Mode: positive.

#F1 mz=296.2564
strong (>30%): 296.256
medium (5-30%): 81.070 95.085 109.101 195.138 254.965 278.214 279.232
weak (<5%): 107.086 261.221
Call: Tentative composition C16H35NNaO2+. This ion alone may not settle the call. RT 528 s.

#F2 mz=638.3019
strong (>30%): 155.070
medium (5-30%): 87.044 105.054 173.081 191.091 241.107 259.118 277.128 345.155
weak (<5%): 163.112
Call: Likely CC(O)CC(=O)OC(C)CC(=O)OC(C)CC(=O)OC(C)CC(=O)OC(C)CC(=O)OC(C)CC(=O)OC(C)CC(=O)O (C28H44O15, [M+NH4]+). Class: Carboxylic acids and derivatives. Estimated probability 0.75. RT 531 s.
Candidates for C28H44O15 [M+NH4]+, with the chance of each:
  CC(O)CC(=O)OC(C)CC(=O)OC(C)CC(=O)OC(C)CC(=O)OC(C)CC(=O)OC(C)CC(=O)OC(C)CC(=O)O 0.75
  not listed 0.25
Fragment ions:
  m/z 87.044 C4H7O2+
  m/z 105.054 C4H9O3+
  m/z 155.070 C8H11O3+
  m/z 173.081 C8H13O4+
  m/z 191.091 C8H15O5+
  m/z 241.107 C12H17O5+
  m/z 259.118 C12H19O6+
  m/z 277.128 C12H21O7+
  m/z 345.155 C16H25O8+

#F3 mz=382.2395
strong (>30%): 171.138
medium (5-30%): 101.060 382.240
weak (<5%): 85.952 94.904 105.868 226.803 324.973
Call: Small ions: 171.138 C10H19O2+, 101.060 C5H9O2+. Formula: undetermined. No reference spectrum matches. RT 531 s.

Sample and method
Mass spectrometer: Q Exactive
Run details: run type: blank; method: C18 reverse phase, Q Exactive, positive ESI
Title: Lab ETNP 2017 and 2018
